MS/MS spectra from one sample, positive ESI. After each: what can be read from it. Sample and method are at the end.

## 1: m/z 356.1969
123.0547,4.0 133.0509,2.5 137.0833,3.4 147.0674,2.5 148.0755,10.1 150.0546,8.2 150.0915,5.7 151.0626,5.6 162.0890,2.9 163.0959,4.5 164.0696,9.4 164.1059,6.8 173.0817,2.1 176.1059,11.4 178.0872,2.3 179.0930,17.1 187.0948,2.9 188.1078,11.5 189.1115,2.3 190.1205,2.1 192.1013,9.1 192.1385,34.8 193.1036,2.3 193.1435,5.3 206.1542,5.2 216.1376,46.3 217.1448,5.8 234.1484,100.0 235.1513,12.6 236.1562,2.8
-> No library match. Candidate ion formulas, none certain: C20H26N3O3+, score 0.64. The first would be C20H25N3O3 as [M+H]+. If C20H26N3O3+: main product ions: 234.1484 C14H20NO2+, 216.1376 C14H18NO+, 206.1542 C13H20NO+, 192.1385 C12H18NO+, 192.1013 C11H14NO2+, 188.1078 C12H14NO+, 176.1059 C11H14NO+, 164.0696 C9H10NO2+, 150.0915 C9H12NO+, 150.0546 C8H8NO2+, 148.0755 C9H10NO+. It comes off at 3.3 min.

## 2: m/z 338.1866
133.0522,2.1 145.0892,4.5 146.0598,2.2 147.0692,5.9 148.0735,4.3 157.0897,2.6 159.1047,7.9 160.0769,2.1 160.1115,4.1[C11H14N+] 171.1024,2.2 172.0751,18.4[C11H10NO+] 173.0822,23.8 174.0859,3.3 186.0921,4.8[C12H12NO+] 187.0986,17.3[C12H13NO+•] 188.1063,54.9[C12H14NO+] 189.1104,6.5 201.1147,89.9[C13H15NO+•] 202.1182,12.7 216.1387,100.0[C14H18NO+] 217.1413,14.4 218.1430,2.6 233.1038,6.2 338.1873,57.7[precursor]
-> Tentative composition C20H24N3O2+. Confidence 0.85. It comes off at 3.8 min.

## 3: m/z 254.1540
91.0564,2.5 137.0235,8.6 153.0674,4.5 181.0668,8.2 182.0941,3.0 183.1035,5.4 197.0864,2.6 199.0760,9.9 210.0896,2.3 211.1004,31.0[C14H13NO+•] 212.1056,3.5 224.1055,6.2[C15H14NO+ loss of C2H6] 225.1102,2.9 226.1208,7.8 227.0722,8.9 237.0578,3.3 239.1307,100.0[C16H17NO+•] 240.1336,14.5 254.1528,28.1[precursor]
-> Tentative composition C17H20NO+. Another ion of the same compound would help confirm this. Confidence 0.70. It comes off at 4.5 min.

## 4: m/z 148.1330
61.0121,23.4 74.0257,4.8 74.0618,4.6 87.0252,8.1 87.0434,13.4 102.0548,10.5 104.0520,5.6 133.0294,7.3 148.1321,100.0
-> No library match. No formula scored well. It comes off at 0.3 min.

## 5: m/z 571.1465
89.0590,3.9 104.1055,4.1 121.0293,4.6[C7H5O2+] 139.0384,13.3[C7H7O3+] 271.0137,4.9 271.0608,100.0[C15H11O5+] 272.0640,21.9
-> Tentative composition C28H27O13+. Confidence 0.66. It comes off at 4.8 min.

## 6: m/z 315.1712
105.0302,4.0[C2H5N2O3+] 149.0613,6.8 227.1168,7.7[C14H15N2O+ loss of C4H8O2] 229.0939,7.7 240.1222,6.5 241.1333,13.9[C15H17N2O+ loss of C3H6O2] 242.1348,5.4 254.1043,4.5[C15H14N2O2+•] 254.1399,11.4[C16H18N2O+•] 255.1501,13.9[C16H19N2O+ loss of C2H4O2] 269.1276,8.6[C16H17N2O2+ loss of C2H6O] 286.1276,5.5 297.1586,31.3[C18H21N2O2+ loss of H2O] 298.1582,6.1 300.1559,7.8 315.1709,100.0[precursor]
-> Tentative composition C18H23N2O3+. Confidence 0.84. It comes off at 4.6 min.

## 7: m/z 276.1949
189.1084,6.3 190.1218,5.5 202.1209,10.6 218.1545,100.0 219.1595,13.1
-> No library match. Candidate ion formulas, none certain: C17H26NO2+, score 0.32. It comes off at 4.2 min.

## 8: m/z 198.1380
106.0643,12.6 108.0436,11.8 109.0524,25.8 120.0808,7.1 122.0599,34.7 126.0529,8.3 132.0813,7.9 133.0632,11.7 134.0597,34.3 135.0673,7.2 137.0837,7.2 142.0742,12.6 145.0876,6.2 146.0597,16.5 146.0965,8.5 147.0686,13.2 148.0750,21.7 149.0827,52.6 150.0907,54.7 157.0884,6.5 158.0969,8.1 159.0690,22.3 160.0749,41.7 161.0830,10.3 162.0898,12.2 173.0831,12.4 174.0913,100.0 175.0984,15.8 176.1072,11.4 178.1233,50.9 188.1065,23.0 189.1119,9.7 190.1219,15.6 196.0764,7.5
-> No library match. No formula scored well. Precursor loses C4H8 to 142.0742. It comes off at 4.9 min.

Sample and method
Source given for the study: food metagenome
Instrument: maXis
This injection: method: C18 reverse phase, positive ESI, maXis Impact HD; material: food; extract: ethanol-water
Project: GFOP - Food - Plate1-26;28
